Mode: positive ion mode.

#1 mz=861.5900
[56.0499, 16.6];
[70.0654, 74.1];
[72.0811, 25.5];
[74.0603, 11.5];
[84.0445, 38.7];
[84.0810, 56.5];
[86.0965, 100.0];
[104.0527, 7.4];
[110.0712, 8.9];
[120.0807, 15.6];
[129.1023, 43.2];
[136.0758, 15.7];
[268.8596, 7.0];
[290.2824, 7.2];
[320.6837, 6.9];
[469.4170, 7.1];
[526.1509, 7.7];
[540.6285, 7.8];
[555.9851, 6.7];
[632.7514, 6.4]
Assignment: Small ions: 136.0758 C8H10NO+, 129.1023 C6H13N2O+, 120.0807 C8H10N+, 110.0712 C5H8N3+, 86.0965 C5H12N+, 84.0810 C5H10N+, 84.0445 C4H6NO+, 74.0603 C3H8NO+, 72.0811 C4H10N+, 70.0654 C4H8N+, 56.0499 C3H6N+. It comes off at 4.4 min.

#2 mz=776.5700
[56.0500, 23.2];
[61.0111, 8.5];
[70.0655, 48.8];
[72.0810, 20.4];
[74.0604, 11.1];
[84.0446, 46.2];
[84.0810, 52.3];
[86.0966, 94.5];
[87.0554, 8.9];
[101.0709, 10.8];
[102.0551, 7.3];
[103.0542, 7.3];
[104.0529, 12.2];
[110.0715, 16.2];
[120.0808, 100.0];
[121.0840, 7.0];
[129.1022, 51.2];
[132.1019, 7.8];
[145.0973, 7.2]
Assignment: Small ions: 145.0973 C6H13N2O2+, 132.1019 C6H14NO2+, 129.1022 C6H13N2O+, 120.0808 C8H10N+, 110.0715 C5H8N3+, 103.0542 C8H7+, 102.0551 C4H8NO2+, 101.0709 C4H9N2O+, 87.0554 C3H7N2O+, 86.0966 C5H12N+, 84.0810 C5H10N+, 84.0446 C4H6NO+, 74.0604 C3H8NO+, 72.0810 C4H10N+, 70.0655 C4H8N+, 56.0500 C3H6N+. It comes off at 4.5 min.

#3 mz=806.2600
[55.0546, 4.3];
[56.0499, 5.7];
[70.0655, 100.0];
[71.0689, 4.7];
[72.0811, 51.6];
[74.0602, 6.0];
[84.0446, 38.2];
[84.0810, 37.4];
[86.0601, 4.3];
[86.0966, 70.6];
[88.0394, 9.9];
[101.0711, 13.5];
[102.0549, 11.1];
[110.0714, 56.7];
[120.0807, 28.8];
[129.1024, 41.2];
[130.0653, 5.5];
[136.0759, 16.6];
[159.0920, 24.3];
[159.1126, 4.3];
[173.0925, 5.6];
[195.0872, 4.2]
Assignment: Small ions: 173.0925 C7H13N2O3+, 159.0920 C10H11N2+, 136.0759 C8H10NO+, 130.0653 C9H8N+, 129.1024 C6H13N2O+, 120.0807 C8H10N+, 110.0714 C5H8N3+, 102.0549 C4H8NO2+, 101.0711 C4H9N2O+, 88.0394 C3H6NO2+, 86.0966 C5H12N+, 84.0810 C5H10N+, 84.0446 C4H6NO+, 74.0602 C3H8NO+, 72.0811 C4H10N+, 70.0655 C4H8N+, 56.0499 C3H6N+. It comes off at 4.5 min.

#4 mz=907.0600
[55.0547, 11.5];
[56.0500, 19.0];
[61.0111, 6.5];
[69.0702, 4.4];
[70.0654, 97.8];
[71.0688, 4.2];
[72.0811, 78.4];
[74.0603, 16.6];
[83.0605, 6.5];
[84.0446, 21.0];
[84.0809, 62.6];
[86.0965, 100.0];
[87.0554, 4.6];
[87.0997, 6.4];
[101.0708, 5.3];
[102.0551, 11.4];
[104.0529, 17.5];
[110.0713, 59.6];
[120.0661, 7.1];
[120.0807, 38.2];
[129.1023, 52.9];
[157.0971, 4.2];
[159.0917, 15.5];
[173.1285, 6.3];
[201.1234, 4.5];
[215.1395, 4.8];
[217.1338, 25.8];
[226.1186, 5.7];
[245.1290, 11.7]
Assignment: Small ions: 173.1285 C8H17N2O2+, 159.0917 C10H11N2+, 129.1023 C6H13N2O+, 120.0807 C8H10N+, 120.0661 C4H10NO3+, 110.0713 C5H8N3+, 102.0551 C4H8NO2+, 101.0708 C4H9N2O+, 86.0965 C5H12N+, 84.0809 C5H10N+, 84.0446 C4H6NO+, 83.0605 C4H7N2+, 74.0603 C3H8NO+, 72.0811 C4H10N+, 70.0654 C4H8N+, 56.0500 C3H6N+, 55.0547 C4H7+. It comes off at 4.6 min.

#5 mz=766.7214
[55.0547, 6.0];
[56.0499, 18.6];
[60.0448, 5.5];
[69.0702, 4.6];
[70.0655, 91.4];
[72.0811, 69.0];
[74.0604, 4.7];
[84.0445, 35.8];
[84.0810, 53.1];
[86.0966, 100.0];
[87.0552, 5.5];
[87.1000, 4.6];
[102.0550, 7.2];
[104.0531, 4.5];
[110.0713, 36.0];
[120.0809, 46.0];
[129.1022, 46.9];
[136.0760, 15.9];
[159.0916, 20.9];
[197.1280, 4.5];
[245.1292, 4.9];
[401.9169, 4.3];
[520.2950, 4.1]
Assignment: Small ions: 159.0916 C10H11N2+, 136.0760 C8H10NO+, 129.1022 C6H13N2O+, 120.0809 C8H10N+, 110.0713 C5H8N3+, 102.0550 C4H8NO2+, 87.0552 C3H7N2O+, 86.0966 C5H12N+, 84.0810 C5H10N+, 84.0445 C4H6NO+, 72.0811 C4H10N+, 70.0655 C4H8N+, 60.0448 C2H6NO+, 56.0499 C3H6N+, 55.0547 C4H7+. It comes off at 4.6 min.

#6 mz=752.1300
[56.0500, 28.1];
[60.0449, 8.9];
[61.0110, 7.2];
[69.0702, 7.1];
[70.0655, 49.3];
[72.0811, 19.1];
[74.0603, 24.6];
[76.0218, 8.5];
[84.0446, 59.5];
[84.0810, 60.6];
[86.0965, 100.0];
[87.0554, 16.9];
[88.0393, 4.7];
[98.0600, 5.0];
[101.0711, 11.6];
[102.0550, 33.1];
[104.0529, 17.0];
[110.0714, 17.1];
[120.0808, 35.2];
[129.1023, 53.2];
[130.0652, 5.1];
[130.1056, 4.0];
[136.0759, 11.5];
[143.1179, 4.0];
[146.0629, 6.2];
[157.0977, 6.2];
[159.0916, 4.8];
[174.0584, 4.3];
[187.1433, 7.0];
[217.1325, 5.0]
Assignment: Small ions: 157.0977 C7H13N2O2+, 136.0759 C8H10NO+, 130.0652 C9H8N+, 129.1023 C6H13N2O+, 120.0808 C8H10N+, 110.0714 C5H8N3+, 102.0550 C4H8NO2+, 101.0711 C4H9N2O+, 87.0554 C3H7N2O+, 86.0965 C5H12N+, 84.0810 C5H10N+, 84.0446 C4H6NO+, 74.0603 C3H8NO+, 72.0811 C4H10N+, 70.0655 C4H8N+, 69.0702 C5H9+, 60.0449 C2H6NO+, 56.0500 C3H6N+. It comes off at 4.7 min.

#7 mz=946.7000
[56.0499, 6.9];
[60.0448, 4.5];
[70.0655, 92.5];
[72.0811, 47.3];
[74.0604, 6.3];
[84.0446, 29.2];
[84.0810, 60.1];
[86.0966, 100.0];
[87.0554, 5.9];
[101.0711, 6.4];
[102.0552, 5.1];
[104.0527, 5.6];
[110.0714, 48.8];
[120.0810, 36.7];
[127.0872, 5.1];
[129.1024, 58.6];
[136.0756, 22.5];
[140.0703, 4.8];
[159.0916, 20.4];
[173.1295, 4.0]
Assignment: Small ions: 159.0916 C10H11N2+, 136.0756 C8H10NO+, 129.1024 C6H13N2O+, 127.0872 C6H11N2O+, 120.0810 C8H10N+, 110.0714 C5H8N3+, 102.0552 C4H8NO2+, 101.0711 C4H9N2O+, 87.0554 C3H7N2O+, 86.0966 C5H12N+, 84.0810 C5H10N+, 84.0446 C4H6NO+, 74.0604 C3H8NO+, 72.0811 C4H10N+, 70.0655 C4H8N+, 56.0499 C3H6N+. It comes off at 4.7 min.

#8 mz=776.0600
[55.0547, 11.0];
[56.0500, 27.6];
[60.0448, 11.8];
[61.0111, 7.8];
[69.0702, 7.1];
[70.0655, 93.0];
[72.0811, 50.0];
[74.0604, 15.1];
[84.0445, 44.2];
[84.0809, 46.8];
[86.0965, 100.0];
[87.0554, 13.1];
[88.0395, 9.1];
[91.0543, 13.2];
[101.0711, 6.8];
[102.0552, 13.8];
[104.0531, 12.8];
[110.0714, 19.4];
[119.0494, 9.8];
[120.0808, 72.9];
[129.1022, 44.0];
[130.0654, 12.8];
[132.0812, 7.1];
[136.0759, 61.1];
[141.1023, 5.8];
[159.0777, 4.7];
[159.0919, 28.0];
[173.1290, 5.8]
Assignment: Small ions: 173.1290 C8H17N2O2+, 159.0919 C10H11N2+, 141.1023 C7H13N2O+, 136.0759 C8H10NO+, 132.0812 C9H10N+, 130.0654 C9H8N+, 129.1022 C6H13N2O+, 120.0808 C8H10N+, 110.0714 C5H8N3+, 102.0552 C4H8NO2+, 101.0711 C4H9N2O+, 91.0543 C7H7+, 88.0395 C3H6NO2+, 87.0554 C3H7N2O+, 86.0965 C5H12N+, 84.0809 C5H10N+, 84.0445 C4H6NO+, 74.0604 C3H8NO+, 72.0811 C4H10N+, 70.0655 C4H8N+, 69.0702 C5H9+, 60.0448 C2H6NO+, 56.0500 C3H6N+, 55.0547 C4H7+. It comes off at 4.8 min.

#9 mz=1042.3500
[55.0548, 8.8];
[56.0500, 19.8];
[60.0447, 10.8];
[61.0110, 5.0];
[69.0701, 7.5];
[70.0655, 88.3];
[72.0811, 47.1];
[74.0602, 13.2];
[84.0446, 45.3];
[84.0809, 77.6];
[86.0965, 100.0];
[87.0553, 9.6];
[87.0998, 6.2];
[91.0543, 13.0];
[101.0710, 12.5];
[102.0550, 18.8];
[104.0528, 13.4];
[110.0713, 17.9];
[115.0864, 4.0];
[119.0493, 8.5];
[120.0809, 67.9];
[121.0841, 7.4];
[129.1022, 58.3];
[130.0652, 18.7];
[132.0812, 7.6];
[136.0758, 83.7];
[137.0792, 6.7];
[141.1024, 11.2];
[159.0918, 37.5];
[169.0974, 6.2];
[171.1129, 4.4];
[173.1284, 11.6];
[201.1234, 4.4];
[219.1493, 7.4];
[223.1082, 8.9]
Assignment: Small ions: 173.1284 C8H17N2O2+, 169.0974 C8H13N2O2+, 159.0918 C10H11N2+, 141.1024 C7H13N2O+, 136.0758 C8H10NO+, 132.0812 C9H10N+, 130.0652 C9H8N+, 129.1022 C6H13N2O+, 120.0809 C8H10N+, 110.0713 C5H8N3+, 102.0550 C4H8NO2+, 101.0710 C4H9N2O+, 91.0543 C7H7+, 87.0553 C3H7N2O+, 86.0965 C5H12N+, 84.0809 C5H10N+, 84.0446 C4H6NO+, 74.0602 C3H8NO+, 72.0811 C4H10N+, 70.0655 C4H8N+, 69.0701 C5H9+, 60.0447 C2H6NO+, 56.0500 C3H6N+, 55.0548 C4H7+. It comes off at 4.9 min.

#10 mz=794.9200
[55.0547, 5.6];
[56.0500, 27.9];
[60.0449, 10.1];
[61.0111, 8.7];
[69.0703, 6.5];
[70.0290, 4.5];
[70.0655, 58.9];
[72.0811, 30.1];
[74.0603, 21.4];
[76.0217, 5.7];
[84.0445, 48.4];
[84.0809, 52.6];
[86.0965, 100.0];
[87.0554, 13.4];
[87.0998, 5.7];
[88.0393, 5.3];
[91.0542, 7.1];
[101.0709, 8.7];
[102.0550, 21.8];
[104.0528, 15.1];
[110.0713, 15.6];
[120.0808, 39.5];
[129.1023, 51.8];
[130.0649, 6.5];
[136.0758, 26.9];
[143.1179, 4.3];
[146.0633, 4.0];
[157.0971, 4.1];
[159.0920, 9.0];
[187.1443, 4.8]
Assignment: Small ions: 159.0920 C10H11N2+, 136.0758 C8H10NO+, 130.0649 C9H8N+, 129.1023 C6H13N2O+, 120.0808 C8H10N+, 110.0713 C5H8N3+, 102.0550 C4H8NO2+, 101.0709 C4H9N2O+, 91.0542 C7H7+, 88.0393 C3H6NO2+, 87.0554 C3H7N2O+, 86.0965 C5H12N+, 84.0809 C5H10N+, 84.0445 C4H6NO+, 74.0603 C3H8NO+, 72.0811 C4H10N+, 70.0655 C4H8N+, 69.0703 C5H9+, 60.0449 C2H6NO+, 56.0500 C3H6N+, 55.0547 C4H7+. It comes off at 4.9 min.

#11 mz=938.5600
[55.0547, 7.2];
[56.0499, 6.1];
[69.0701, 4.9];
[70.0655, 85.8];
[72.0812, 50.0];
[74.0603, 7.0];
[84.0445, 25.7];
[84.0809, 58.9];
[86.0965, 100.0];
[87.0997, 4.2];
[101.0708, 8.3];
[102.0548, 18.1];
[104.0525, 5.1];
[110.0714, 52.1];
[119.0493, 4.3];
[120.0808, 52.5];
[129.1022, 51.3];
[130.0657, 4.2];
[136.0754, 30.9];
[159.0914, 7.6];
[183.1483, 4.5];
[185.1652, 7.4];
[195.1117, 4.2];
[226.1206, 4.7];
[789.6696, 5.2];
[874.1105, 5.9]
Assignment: Small ions: 159.0914 C10H11N2+, 136.0754 C8H10NO+, 129.1022 C6H13N2O+, 120.0808 C8H10N+, 110.0714 C5H8N3+, 102.0548 C4H8NO2+, 101.0708 C4H9N2O+, 86.0965 C5H12N+, 84.0809 C5H10N+, 84.0445 C4H6NO+, 74.0603 C3H8NO+, 72.0812 C4H10N+, 70.0655 C4H8N+, 56.0499 C3H6N+, 55.0547 C4H7+. It comes off at 5.0 min.

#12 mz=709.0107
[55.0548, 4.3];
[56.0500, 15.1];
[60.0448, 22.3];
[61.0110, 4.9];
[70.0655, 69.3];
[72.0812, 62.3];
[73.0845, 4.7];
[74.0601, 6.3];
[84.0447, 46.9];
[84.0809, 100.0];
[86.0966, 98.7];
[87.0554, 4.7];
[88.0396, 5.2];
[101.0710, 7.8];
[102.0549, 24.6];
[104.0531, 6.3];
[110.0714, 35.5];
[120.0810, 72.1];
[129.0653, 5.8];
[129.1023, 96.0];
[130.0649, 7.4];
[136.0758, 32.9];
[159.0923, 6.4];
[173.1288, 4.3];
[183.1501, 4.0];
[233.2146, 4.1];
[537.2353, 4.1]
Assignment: Small ions: 159.0923 C10H11N2+, 136.0758 C8H10NO+, 130.0649 C9H8N+, 129.1023 C6H13N2O+, 120.0810 C8H10N+, 110.0714 C5H8N3+, 102.0549 C4H8NO2+, 101.0710 C4H9N2O+, 88.0396 C3H6NO2+, 86.0966 C5H12N+, 84.0809 C5H10N+, 84.0447 C4H6NO+, 74.0601 C3H8NO+, 72.0812 C4H10N+, 70.0655 C4H8N+, 60.0448 C2H6NO+, 56.0500 C3H6N+. It comes off at 5.0 min.

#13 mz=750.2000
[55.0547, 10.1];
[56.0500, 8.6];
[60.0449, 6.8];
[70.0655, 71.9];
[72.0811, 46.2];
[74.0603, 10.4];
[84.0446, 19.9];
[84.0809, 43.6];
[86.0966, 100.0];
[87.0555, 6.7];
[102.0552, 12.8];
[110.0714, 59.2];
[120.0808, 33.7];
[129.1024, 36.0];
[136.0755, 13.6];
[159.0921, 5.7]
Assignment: Small ions: 159.0921 C10H11N2+, 136.0755 C8H10NO+, 129.1024 C6H13N2O+, 120.0808 C8H10N+, 110.0714 C5H8N3+, 102.0552 C4H8NO2+, 87.0555 C3H7N2O+, 86.0966 C5H12N+, 84.0809 C5H10N+, 84.0446 C4H6NO+, 74.0603 C3H8NO+, 72.0811 C4H10N+, 70.0655 C4H8N+, 60.0449 C2H6NO+, 56.0500 C3H6N+, 55.0547 C4H7+. It comes off at 5.3 min.

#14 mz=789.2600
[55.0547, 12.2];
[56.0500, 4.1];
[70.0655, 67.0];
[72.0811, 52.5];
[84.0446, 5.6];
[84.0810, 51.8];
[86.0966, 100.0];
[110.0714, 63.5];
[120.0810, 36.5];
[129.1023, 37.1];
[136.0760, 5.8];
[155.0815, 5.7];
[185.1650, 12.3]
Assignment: Small ions: 155.0815 C7H11N2O2+, 136.0760 C8H10NO+, 129.1023 C6H13N2O+, 120.0810 C8H10N+, 110.0714 C5H8N3+, 86.0966 C5H12N+, 84.0810 C5H10N+, 84.0446 C4H6NO+, 72.0811 C4H10N+, 70.0655 C4H8N+, 55.0547 C4H7+. It comes off at 5.4 min.

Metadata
Species: Mus musculus
Acquired on: Q Exactive
Material: liver
Method: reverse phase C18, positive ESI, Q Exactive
Extract: methanol-water (1:1)
Study: ABX 3D Mouse Plates 1-16
Tags: 3DMouse
